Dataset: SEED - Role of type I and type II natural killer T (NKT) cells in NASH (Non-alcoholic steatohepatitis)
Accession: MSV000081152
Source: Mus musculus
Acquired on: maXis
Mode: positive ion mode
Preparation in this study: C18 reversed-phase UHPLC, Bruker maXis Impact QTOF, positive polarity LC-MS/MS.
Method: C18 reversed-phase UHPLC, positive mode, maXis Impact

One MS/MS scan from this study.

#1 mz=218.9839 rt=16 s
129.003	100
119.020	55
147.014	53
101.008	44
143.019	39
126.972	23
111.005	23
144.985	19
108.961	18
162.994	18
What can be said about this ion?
Reads as inorganic or metal-containing ion. This scan alone may not settle the call.
